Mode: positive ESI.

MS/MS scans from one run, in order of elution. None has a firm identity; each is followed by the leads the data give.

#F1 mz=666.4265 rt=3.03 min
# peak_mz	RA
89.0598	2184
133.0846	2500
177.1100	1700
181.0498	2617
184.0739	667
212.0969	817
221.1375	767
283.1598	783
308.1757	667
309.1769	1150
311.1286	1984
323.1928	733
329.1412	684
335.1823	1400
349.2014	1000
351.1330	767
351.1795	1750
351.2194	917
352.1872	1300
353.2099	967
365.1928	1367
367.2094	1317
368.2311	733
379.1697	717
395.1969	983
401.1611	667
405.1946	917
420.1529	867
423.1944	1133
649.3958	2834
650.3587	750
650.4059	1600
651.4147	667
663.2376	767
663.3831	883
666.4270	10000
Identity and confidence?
Tentative composition C29H64NO15+. A better scan would help confirm this.

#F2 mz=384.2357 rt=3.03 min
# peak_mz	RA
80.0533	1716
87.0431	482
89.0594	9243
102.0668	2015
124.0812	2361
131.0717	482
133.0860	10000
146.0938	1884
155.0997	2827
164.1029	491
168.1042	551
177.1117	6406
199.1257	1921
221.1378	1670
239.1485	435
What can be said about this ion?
Small ions: 133.0860 C6H13O3+, 89.0594 C4H9O2+.

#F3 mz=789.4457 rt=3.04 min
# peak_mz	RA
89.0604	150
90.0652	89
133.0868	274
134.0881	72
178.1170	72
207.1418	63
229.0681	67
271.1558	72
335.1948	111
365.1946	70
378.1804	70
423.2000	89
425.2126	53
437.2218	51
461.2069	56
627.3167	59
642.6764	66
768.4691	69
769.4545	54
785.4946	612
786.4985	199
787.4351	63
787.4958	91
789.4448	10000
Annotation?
Tentative composition C34H70NaO18+. Another ion of the same compound would help confirm this.

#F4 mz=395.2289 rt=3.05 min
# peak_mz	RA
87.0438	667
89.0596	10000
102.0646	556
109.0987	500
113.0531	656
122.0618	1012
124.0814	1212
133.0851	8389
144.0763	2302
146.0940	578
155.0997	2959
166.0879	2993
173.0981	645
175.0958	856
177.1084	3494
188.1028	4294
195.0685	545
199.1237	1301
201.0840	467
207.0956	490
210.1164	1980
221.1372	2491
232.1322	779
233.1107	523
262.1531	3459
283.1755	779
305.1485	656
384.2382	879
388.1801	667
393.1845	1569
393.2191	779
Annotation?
Small ions: 144.0763 C5H10N3O2+, 89.0596 C4H9O2+, 87.0438 C4H7O2+.

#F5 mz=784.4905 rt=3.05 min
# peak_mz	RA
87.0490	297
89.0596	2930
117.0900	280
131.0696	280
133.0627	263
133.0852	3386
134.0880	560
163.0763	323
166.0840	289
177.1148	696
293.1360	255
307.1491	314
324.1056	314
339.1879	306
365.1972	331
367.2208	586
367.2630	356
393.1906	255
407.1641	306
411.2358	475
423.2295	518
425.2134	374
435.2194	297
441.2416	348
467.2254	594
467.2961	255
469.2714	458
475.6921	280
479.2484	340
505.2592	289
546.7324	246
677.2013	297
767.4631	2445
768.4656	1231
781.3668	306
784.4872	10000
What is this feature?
Tentative composition C34H74NO18+. Estimated probability 0.75.
Assigned peaks: 89.0596 C4H9O2+; 117.0900 C6H13O2+; 131.0696 C6H11O3+; 133.0852 C6H13O3+; 163.0763 C10H11O2+; 177.1148 C11H15NO+•; 307.1491 C24H19+; 365.1972 C20H29O6+; 367.2630 C25H35O2+; 393.1906 C21H29O7+; 411.2358 C22H35O7+; 767.4631 C34H71O18+ (loss of NH3); 784.4872 precursor

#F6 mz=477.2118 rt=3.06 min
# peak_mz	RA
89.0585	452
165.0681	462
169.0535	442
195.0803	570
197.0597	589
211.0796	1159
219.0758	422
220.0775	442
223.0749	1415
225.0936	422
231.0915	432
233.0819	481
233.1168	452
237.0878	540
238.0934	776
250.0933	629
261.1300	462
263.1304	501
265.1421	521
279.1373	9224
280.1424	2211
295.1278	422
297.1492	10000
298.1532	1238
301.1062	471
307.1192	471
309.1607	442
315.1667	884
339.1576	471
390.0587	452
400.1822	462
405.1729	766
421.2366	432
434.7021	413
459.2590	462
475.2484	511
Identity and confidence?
Ion C25H33O9+, likely [M+H]+ of C25H32O9; structure open. Estimated probability 0.80.
Assigned peaks: 195.0803 C14H11O+; 197.0597 C13H9O2+; 223.0749 C15H11O2+; 233.1168 C14H17O3+; 279.1373 C19H19O2+; 297.1492 C19H21O3+; 301.1062 C17H17O5+; 339.1576 C21H23O4+

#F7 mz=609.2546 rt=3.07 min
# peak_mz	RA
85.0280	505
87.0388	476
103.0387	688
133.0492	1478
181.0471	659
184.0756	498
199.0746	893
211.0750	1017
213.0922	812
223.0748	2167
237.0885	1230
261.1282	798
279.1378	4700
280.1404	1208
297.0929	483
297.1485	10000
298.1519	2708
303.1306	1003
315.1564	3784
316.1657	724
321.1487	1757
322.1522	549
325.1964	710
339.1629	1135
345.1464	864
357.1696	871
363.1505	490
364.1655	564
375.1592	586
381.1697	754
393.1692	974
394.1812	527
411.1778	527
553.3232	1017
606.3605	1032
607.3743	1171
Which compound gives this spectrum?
Ion C30H41O13+, likely [M+H]+ of C30H40O13; structure open. A better scan would help confirm this. Estimated probability 0.93.
Assigned peaks: 85.0280 C4H5O2+; 103.0387 C4H7O3+; 133.0492 C5H9O4+; 199.0746 C13H11O2+; 211.0750 C14H11O2+; 223.0748 C15H11O2+; 261.1282 C19H17O+; 279.1378 C19H19O2+; 297.1485 C19H21O3+; 321.1487 C21H21O3+; 325.1964 C25H25+; 357.1696 C21H25O5+; 363.1505 C12H27O12+; 381.1697 C23H25O5+

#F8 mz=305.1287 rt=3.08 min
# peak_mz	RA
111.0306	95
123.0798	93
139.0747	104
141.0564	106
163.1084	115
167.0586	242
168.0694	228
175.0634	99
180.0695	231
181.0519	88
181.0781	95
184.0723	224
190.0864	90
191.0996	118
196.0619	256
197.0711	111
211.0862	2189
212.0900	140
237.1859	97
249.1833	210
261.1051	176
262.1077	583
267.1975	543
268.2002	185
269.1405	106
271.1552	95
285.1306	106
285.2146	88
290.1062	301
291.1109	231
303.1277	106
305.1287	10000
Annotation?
Ion C19H17N2O2+, likely [M+H]+ of C19H16N2O2; structure open.

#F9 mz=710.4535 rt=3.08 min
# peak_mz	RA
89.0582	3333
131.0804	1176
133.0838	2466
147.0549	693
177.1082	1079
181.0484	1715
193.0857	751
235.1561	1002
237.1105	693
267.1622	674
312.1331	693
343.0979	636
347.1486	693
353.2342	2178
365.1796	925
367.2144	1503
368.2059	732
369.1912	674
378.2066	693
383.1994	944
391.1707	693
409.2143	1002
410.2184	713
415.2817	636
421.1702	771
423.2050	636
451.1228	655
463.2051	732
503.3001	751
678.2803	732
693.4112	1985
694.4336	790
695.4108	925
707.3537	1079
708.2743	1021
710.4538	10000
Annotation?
Tentative composition C31H68NO16+. A better scan would help confirm this.

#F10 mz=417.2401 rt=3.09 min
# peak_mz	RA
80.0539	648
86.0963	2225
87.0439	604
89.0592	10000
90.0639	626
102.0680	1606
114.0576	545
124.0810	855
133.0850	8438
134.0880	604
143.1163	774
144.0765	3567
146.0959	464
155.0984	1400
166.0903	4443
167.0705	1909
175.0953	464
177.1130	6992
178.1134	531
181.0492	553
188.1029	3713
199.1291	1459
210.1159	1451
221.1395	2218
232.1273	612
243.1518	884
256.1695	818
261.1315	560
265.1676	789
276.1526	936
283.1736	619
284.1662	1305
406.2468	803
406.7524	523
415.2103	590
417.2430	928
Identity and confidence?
Small ions: 144.0765 C5H10N3O2+, 89.0592 C4H9O2+, 87.0439 C4H7O2+, 86.0963 C5H12N+.

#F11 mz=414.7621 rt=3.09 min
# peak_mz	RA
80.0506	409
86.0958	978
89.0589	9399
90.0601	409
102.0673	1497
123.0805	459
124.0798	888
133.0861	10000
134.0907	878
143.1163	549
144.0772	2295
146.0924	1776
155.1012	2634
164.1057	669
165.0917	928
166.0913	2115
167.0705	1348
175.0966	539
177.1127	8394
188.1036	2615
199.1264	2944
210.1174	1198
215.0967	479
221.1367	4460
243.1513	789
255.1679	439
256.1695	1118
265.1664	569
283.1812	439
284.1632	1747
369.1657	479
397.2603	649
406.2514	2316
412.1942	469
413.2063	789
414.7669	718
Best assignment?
Small ions: 165.0917 C10H13O2+, 146.0924 C5H12N3O2+, 133.0861 C6H13O3+, 86.0958 C5H12N+.

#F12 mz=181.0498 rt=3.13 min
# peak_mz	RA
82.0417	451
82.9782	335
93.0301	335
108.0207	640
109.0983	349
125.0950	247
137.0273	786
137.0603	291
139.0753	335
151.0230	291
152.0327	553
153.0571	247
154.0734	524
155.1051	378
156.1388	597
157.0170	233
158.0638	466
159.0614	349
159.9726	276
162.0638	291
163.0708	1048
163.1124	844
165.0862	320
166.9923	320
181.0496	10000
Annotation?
Tentative composition C9H9O4+. A better scan would help confirm this.

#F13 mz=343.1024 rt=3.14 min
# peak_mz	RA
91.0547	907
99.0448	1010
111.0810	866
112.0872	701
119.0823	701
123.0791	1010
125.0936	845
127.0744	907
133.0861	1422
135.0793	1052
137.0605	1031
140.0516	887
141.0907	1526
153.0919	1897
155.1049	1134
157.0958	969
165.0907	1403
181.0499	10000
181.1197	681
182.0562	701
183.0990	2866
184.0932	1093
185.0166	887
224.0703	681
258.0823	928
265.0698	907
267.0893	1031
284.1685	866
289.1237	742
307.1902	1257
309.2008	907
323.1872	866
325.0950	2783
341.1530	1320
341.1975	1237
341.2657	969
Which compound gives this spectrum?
Tentative composition C15H19O9+. Estimated probability 0.84.
Assigned peaks: 91.0547 C7H7+; 99.0448 C5H7O2+; 111.0810 C7H11O+; 127.0744 C7H11O2+; 133.0861 C6H13O3+; 137.0605 C8H9O2+; 141.0907 C8H13O2+; 153.0919 C9H13O2+; 165.0907 C10H13O2+; 181.0499 C9H9O4+; 265.0698 C13H13O6+ (loss of C2H6O3)

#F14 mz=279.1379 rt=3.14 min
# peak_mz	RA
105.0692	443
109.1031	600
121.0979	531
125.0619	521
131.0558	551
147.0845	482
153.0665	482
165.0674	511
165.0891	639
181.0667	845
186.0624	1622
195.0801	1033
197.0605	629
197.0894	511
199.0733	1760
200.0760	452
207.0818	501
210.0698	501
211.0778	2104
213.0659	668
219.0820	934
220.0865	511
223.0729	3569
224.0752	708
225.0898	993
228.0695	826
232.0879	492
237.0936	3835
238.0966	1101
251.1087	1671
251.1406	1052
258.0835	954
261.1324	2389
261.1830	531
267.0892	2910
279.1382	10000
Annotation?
Tentative composition C19H19O2+. Much of the strong signal is not assigned to this ion.

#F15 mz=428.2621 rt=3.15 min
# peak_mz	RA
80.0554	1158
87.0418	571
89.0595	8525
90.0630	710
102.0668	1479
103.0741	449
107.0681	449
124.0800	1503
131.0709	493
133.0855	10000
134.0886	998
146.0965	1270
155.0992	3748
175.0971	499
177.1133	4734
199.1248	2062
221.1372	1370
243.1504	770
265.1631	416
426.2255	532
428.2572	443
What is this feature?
Tentative composition C22H38NO7+. A better scan would help confirm this. Estimated probability 0.80.
Assigned peaks: 89.0595 C4H9O2+; 131.0709 C6H11O3+; 133.0855 C6H13O3+; 146.0965 C10H12N+; 175.0971 C8H15O4+

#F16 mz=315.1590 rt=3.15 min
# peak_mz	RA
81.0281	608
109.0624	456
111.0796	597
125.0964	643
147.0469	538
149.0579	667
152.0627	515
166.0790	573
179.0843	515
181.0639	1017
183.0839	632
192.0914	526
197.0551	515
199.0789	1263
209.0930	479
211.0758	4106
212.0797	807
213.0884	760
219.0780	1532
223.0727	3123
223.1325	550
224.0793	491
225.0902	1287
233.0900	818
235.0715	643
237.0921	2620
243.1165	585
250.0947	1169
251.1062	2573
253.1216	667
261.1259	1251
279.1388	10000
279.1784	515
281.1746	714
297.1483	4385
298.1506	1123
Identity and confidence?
Ion C19H23O4+, likely [M+H]+ of C19H22O4; structure open. Estimated probability 0.81.
Assigned peaks: 111.0796 C7H11O+; 125.0964 C8H13O+; 181.0639 C13H9O+; 211.0758 C14H11O2+; 223.1325 C13H19O3+ (loss of C6H4O); 225.0902 C15H13O2+ (loss of C4H10O2); 237.0921 C16H13O2+ (loss of C3H10O2); 243.1165 C19H15+ (loss of H8O4); 251.1062 C17H15O2+ (loss of C2H8O2); 253.1216 C17H17O2+ (loss of C2H6O2); 279.1388 C19H19O2+ (loss of 2 H2O); 297.1483 C19H21O3+ (loss of H2O)
